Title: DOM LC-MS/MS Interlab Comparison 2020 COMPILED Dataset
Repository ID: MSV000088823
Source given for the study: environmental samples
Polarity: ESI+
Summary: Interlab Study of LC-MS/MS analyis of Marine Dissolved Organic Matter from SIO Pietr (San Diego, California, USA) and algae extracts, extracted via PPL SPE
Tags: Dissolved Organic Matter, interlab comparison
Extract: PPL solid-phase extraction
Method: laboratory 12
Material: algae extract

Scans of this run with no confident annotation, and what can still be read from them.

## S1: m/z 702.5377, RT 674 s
57.0710:7[C4H9+] 71.0865:6[C5H11+] 81.0709:9[C6H9+] 83.0865:7[C6H11+] 87.0450:9[C4H7O2+] 89.0606:100[C4H9O2+] 95.0864:10[C7H11+] 109.1019:8[C8H13+] 133.0864:68 177.1128:22[C8H17O4+] 284.2957:9[C18H38NO+] 313.2746:8[C19H37O3+] 503.3076:11[C22H47O12+] 508.4740:26[C32H62NO3+]
What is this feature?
Ion formula probably C35H76NO12+. A better scan would help confirm this. Confidence 0.73.

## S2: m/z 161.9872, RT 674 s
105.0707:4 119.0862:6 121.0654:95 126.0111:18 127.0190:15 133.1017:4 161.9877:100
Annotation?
Likely formula C6H5Cl2N ([M+H]+, ion C6H6Cl2N+).

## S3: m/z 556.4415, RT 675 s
57.0710:17[C4H9+] 69.0709:6[C5H9+] 71.0866:16[C5H11+] 81.0709:7[C6H9+] 83.0865:7[C6H11+] 85.1022:10[C6H13+] 89.0606:100[C4H9O2+] 95.0864:9[C7H11+] 109.1019:10[C8H13+] 121.1018:7 123.0810:8 133.0864:58 177.1129:19[C8H17O4+] 371.2286:16[C16H35O9+]
Best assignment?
Tentatively Octaethylene glycol monododecyl ether, CCCCCCCCCCCCOCCOCCOCCOCCOCCOCCOCCOCCO or a related isomer (C28H58O9, [M+NH4]+). Likely class: Organooxygen compounds. Confidence 0.67.
Candidates for C28H58O9 [M+NH4]+, with the chance of each: Octaethylene glycol monododecyl ether, CCCCCCCCCCCCOCCOCCOCCOCCOCCOCCOCCOCCO: 0.67; other: 0.33

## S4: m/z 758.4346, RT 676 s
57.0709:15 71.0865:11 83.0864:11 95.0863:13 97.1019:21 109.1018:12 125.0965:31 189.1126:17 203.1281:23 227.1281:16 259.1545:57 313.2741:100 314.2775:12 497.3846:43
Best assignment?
Likely formula C35H64O14S ([M+NH4]+, ion C35H68NO14S+).

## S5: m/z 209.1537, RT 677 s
69.0710:19[C5H9+] 81.0710:15[C6H9+] 93.0709:15[C7H9+] 95.0865:20[C7H11+] 107.0864:22[C8H11+] 109.1021:18[C8H13+] 111.1177:21[C8H15+ (loss of C5H6O2)] 121.1020:36 123.0813:16 135.1175:18 138.1284:71 139.0397:18 149.0968:15[C10H13O+ (loss of C3H8O)] 209.1545:100[C13H21O2+ (precursor)]
Identity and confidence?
Likely formula C13H20O2 ([M+H]+, ion C13H21O2+). Confidence 0.77.

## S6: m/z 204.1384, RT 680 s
113.9645:24 121.0655:27[C8H9O+ (loss of C5H9N)] 131.9749:17 154.9908:5 161.9879:21 162.9915:7 163.1124:100[C11H15O+ (loss of C2H3N)] 163.9848:61 164.1158:9 204.1391:94[C13H18NO+ (precursor)]
What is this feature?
Ion formula probably C13H18NO+. Confidence 0.79.

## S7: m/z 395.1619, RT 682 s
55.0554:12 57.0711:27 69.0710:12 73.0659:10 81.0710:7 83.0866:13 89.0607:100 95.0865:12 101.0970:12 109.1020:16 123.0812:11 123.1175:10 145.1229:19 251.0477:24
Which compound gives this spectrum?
Low-mass fragments fit 109.1020 C8H13+, 101.0970 C6H13O+, 95.0865 C7H11+, 89.0607 C4H9O2+, 83.0866 C6H11+, 81.0710 C6H9+, 73.0659 C4H9O+, 69.0710 C5H9+. Formula candidates: C20H28O6P+ (score 0.12, explains 88%).

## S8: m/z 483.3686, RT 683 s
57.0711:41[C4H9+] 69.0710:28[C5H9+] 71.0866:35[C5H11+] 81.0709:26[C6H9+] 83.0866:100[C6H11+] 85.1022:23[C6H13+] 89.0607:38 95.0865:40[C7H11+] 109.1020:28[C8H13+] 111.0813:58[C7H11O+] 139.0759:24[C8H11O2+] 157.0866:29[C8H13O3+] 189.1129:43[C9H17O4+] 483.3701:62[C28H51O6+ (precursor)]
What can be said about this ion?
Ion formula probably C28H51O6+.

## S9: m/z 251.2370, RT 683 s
57.0711:31[C4H9+] 67.0554:38[C5H7+] 69.0710:36[C5H9+] 81.0710:62[C6H9+] 83.0866:26[C6H11+] 93.0709:25[C7H9+] 95.0865:100[C7H11+] 107.0864:30[C8H11+] 109.1020:58[C8H13+] 121.1019:43 123.0812:34 149.0240:74 169.1594:45[C11H21O+ (loss of C6H10)] 251.2384:45[C17H31O+ (precursor)]
What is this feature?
Likely formula C17H30O ([M+H]+, ion C17H31O+). Confidence 0.87.

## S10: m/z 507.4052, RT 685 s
57.0711:54[C4H9+] 67.0554:58[C5H7+] 69.0710:51[C5H9+] 71.0867:48[C5H11+] 81.0710:100[C6H9+] 83.0866:54[C6H11+] 93.0709:53[C7H9+] 95.0865:81[C7H11+] 97.0657:51[C6H9O+] 107.0864:46[C8H11+] 109.1021:64[C8H13+] 121.1019:40 123.0811:44 507.4066:79[C31H55O5+ (precursor)]
What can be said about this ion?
Ion formula probably C31H55O5+.

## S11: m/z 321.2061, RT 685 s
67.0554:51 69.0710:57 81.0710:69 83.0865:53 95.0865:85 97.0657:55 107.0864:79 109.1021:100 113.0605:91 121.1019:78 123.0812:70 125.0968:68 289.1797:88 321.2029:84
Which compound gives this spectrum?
Low-mass fragments fit 113.0605 C6H9O2+, 109.1021 C8H13+, 107.0864 C8H11+, 97.0657 C6H9O+, 95.0865 C7H11+, 83.0865 C6H11+, 81.0710 C6H9+, 69.0710 C5H9+.

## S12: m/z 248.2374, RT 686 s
57.0711:6[C4H9+] 81.0710:5[C6H9+] 95.0865:7[C7H11+] 107.0864:5[C8H11+] 109.1020:7[C8H13+] 119.0863:5[C9H11+] 121.1019:7 123.0812:5 133.1019:5 137.0967:4 193.1232:17 222.1863:5 231.1389:6 248.2383:100[C17H30N+ (precursor)]
What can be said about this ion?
Ion formula probably C17H30N+. This ion alone may not settle the call. Confidence 0.51.

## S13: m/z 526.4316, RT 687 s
57.0710:8[C4H9+] 69.0709:7[C5H9+] 71.0866:8[C5H11+] 81.0709:7[C6H9+] 83.0866:6[C6H11+] 89.0607:100 95.0864:9[C7H11+] 107.0863:6[C8H11+] 109.1020:13[C8H13+] 121.1019:6 123.0811:8 133.0865:63 177.1129:15 327.2023:29[C14H31O8+]
Which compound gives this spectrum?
Likely formula C27H56O8 ([M+NH4]+, ion C27H60NO8+). A better scan would help confirm this. Confidence 0.89.
Candidates for C27H56O8 [M+NH4]+, with the chance of each: CCCCCCCCCCCCCOCCOCCOCCOCCOCCOCCOCCO: 0.15; CCCCCCCCCCCC(C)OCCOCCOCCOCCOCCOCCOCCO (in silico): 0.08; other: 0.77

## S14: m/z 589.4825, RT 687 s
57.0710:51[C4H9+] 67.0553:49[C5H7+] 69.0709:50[C5H9+] 71.0866:46[C5H11+] 81.0709:81[C6H9+] 83.0865:49[C6H11+] 95.0864:100[C7H11+] 97.0656:44[C6H9O+] 109.1019:78[C8H13+] 121.1018:46 123.0811:46 280.1049:83 313.2743:66 589.4843:75[C37H65O5+ (precursor)]
What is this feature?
Ion formula probably C37H65O5+. This ion alone may not settle the call. Confidence 0.69.

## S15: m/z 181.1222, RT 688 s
93.0708:6[C7H9+ (loss of C4H8O2)] 95.0864:6[C7H11+ (loss of C4H6O2)] 107.0863:9[C8H11+ (loss of C3H6O2)] 116.9726:37 121.1018:13 123.0811:32 125.0603:5[C7H9O2+ (loss of C4H8)] 135.1173:15 139.0759:6[C8H11O2+ (loss of C3H6)] 139.9883:18 145.1017:4[C11H13+ (loss of 2 H2O)] 148.9623:6 163.1123:13[C11H15O+ (loss of H2O)] 181.1228:100[C11H17O2+ (precursor)]
Best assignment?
Likely formula C11H16O2 ([M+H]+, ion C11H17O2+). Confidence 0.75.
Candidates for C11H16O2 [M+H]+, with the chance of each: Dihydroactinidiolide, CC1(C)CCCC2(C)OC(=O)C=C12: 0.19; other: 0.81
